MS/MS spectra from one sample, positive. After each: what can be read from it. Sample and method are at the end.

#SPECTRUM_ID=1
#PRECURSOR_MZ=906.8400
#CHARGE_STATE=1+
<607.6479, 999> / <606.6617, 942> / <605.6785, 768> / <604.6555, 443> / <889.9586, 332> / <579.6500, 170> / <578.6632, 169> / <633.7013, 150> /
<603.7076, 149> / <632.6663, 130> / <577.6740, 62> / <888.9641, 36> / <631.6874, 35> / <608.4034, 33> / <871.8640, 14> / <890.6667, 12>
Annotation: Tentative composition C57H110NO6+. The selected precursor is its M+2 isotope peak. It comes off at 71.7 min.

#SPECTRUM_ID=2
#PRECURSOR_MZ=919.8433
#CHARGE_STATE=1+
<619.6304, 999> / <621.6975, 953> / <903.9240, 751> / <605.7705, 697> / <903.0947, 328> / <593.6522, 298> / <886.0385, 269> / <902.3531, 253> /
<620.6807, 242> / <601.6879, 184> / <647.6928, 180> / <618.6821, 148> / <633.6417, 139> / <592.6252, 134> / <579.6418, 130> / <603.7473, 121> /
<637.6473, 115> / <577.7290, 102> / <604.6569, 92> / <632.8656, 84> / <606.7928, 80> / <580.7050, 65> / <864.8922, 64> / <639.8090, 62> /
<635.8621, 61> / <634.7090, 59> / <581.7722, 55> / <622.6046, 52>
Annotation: Tentative composition C57H111N2O6+. This ion alone may not settle the call. It comes off at 71.8 min.

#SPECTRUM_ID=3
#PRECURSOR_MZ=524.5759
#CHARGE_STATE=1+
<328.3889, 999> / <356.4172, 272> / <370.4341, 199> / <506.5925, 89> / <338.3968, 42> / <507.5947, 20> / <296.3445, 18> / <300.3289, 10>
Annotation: Composition C35H74NO+; not identified further. A better scan would help confirm this. Much of the strong signal is not assigned to this ion. It comes off at 72.1 min.

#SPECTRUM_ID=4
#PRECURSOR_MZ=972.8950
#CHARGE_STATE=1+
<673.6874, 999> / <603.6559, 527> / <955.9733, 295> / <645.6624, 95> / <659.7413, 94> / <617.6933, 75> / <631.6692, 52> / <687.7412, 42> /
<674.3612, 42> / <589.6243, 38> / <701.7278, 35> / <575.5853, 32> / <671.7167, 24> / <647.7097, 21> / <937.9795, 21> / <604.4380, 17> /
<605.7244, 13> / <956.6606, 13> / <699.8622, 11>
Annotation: Tentative composition C62H118NO6+. It comes off at 72.6 min.
Peak assignments: m/z 617.6933 C44H89+; m/z 659.7413 C47H95+; m/z 673.6874 C46H89O2+; m/z 687.7412 C48H95O+

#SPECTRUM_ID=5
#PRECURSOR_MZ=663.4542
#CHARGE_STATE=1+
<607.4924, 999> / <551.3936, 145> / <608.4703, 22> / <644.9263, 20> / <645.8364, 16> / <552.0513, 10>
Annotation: Composition C42H64O4P+; not identified further. A better scan would help confirm this. Much of the strong signal is not assigned to this ion. It comes off at 72.7 min.

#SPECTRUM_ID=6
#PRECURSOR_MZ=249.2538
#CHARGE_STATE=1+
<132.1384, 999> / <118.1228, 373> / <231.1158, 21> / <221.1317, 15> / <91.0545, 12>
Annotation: Fragments with one fitting formula: 132.1384 C7H18NO+, 118.1228 C6H16NO+. It comes off at 73.4 min.

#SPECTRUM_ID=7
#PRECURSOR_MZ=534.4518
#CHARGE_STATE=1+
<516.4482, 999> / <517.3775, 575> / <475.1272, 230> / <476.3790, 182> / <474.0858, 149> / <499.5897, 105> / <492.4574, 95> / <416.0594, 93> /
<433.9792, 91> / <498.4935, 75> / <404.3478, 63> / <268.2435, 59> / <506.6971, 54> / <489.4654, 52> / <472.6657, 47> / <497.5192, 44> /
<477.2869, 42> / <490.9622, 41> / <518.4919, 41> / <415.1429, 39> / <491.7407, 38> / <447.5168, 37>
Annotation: Tentative composition C33H60NO4+. It comes off at 74.3 min.

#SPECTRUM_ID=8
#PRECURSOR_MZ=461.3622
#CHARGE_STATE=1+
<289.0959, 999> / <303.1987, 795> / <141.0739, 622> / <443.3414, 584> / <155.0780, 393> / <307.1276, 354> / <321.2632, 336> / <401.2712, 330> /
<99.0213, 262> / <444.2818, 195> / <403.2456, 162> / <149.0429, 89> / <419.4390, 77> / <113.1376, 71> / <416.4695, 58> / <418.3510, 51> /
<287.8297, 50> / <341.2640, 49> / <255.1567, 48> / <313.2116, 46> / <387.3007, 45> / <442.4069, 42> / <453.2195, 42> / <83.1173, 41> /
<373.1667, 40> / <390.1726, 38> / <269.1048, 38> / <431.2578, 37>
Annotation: Composition C29H49O4+; not identified further. A better scan would help confirm this. Much of the strong signal is not assigned to this ion. It comes off at 74.5 min.

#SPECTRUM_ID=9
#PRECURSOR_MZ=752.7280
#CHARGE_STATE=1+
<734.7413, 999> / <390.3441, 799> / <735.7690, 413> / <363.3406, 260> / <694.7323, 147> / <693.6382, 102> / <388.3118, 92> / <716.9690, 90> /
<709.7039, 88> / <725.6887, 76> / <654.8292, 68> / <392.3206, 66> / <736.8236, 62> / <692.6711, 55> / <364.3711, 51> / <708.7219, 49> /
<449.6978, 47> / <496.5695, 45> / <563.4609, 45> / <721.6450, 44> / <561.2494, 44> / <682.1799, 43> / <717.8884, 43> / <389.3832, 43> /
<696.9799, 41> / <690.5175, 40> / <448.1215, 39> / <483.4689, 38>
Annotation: Tentative composition C51H94NO2+. It comes off at 75.0 min.

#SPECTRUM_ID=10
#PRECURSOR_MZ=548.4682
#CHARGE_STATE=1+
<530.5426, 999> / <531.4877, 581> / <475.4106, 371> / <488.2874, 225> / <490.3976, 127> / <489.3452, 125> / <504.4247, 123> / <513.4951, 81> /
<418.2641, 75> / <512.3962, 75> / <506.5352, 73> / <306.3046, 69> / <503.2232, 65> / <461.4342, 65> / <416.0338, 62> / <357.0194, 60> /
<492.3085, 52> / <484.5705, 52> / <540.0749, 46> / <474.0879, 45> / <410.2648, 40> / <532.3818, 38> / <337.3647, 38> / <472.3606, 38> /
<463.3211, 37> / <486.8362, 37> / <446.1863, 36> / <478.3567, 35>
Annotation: Composition C34H62NO4+; not identified further. A better scan would help confirm this. It comes off at 75.5 min.

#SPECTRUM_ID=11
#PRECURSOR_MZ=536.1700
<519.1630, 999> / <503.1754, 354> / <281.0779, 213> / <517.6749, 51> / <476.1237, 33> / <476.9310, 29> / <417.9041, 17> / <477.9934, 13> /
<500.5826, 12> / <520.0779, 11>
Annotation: Likely siloxane background ion. A better scan would help confirm this. It comes off at 76.0 min.

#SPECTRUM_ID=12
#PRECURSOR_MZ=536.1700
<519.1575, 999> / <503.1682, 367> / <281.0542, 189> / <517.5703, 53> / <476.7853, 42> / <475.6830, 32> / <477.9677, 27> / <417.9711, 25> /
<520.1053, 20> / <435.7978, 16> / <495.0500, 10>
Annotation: Likely siloxane background ion. A better scan would help confirm this. It comes off at 77.0 min.

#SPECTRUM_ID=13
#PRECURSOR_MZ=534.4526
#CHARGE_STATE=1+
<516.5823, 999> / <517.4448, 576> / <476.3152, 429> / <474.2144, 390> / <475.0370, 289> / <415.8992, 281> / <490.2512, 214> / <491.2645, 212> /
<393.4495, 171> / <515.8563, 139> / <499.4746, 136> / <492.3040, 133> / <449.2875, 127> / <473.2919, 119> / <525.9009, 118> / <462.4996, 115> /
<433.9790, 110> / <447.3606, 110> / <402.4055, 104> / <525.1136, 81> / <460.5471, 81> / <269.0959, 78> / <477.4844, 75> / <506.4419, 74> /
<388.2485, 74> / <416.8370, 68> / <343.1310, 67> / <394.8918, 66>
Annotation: Tentative composition C33H60NO4+. It comes off at 77.5 min.

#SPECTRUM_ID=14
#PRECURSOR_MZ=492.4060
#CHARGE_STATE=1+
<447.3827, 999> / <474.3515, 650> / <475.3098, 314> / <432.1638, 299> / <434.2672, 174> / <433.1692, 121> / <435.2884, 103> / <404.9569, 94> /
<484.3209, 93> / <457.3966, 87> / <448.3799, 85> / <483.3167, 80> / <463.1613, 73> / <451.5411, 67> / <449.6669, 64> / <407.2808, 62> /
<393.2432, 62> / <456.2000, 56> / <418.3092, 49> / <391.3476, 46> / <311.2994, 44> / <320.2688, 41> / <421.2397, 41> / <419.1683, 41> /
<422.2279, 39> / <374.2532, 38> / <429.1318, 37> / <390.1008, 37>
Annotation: Tentative composition C30H54NO4+. It comes off at 77.9 min.

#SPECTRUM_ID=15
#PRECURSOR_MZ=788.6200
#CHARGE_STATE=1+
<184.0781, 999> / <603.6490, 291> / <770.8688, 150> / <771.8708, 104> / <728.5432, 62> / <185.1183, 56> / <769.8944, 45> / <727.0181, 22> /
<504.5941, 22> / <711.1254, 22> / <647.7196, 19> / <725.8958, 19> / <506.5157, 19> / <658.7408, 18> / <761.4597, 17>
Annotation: Composition C44H87NO8P+; not identified further. A better scan would help confirm this. It comes off at 78.3 min.

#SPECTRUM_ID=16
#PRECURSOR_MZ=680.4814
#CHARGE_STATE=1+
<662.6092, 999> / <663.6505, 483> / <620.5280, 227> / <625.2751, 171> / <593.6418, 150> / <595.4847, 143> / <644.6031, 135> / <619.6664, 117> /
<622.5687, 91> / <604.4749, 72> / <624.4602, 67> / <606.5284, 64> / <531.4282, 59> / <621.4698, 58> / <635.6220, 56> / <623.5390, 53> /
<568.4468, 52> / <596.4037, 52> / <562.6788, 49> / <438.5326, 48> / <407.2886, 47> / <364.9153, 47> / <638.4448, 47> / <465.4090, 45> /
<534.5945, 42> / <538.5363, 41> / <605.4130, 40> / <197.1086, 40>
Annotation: Tentative composition C42H67NO4P+. This ion alone may not settle the call. Much of the strong signal is not assigned to this ion. It comes off at 79.3 min.

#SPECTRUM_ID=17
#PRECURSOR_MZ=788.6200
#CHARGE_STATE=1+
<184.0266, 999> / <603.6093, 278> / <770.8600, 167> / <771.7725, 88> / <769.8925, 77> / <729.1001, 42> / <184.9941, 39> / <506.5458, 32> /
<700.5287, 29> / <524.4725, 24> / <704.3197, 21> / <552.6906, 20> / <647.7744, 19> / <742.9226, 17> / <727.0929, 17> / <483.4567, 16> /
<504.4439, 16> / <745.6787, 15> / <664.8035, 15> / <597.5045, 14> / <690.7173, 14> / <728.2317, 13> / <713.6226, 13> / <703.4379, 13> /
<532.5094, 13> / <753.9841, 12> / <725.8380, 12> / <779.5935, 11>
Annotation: Tentative composition C44H87NO8P+. It comes off at 79.4 min.

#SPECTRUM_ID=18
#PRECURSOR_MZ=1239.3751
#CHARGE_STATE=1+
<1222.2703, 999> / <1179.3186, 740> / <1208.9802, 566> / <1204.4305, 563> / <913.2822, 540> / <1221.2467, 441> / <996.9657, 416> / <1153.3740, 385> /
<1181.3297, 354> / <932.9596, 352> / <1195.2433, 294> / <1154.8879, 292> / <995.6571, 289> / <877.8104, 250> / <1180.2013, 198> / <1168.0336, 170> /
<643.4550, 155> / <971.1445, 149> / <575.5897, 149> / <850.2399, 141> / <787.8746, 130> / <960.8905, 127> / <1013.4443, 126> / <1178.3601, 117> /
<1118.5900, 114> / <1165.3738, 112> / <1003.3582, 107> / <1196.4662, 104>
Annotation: Losses from the precursor: C2H2O3 to 1165.3738, C3H2O3 to 1153.3740. It comes off at 80.6 min.

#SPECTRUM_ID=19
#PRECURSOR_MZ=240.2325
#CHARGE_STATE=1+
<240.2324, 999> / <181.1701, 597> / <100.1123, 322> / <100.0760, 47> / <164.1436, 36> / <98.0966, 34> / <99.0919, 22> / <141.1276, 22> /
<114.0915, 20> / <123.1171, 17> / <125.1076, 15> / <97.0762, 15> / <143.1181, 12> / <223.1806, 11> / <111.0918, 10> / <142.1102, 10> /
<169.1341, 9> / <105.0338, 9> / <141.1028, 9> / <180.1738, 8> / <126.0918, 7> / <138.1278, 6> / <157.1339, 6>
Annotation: Tentative composition C15H30NO+. It comes off at 80.7 min.

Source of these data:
Organism or sample type: Homo sapiens
Instrument: LTQ Orbitrap Velos
Material: primary human airway epithelial cells
Treatment: icMERS-CoV infection
Time: 12 h
Extract: MPLEx chloroform/methanol, lipid phase
Method: lipidomics, positive mode, LC-MS/MS, LTQ Orbitrap Velos
Title: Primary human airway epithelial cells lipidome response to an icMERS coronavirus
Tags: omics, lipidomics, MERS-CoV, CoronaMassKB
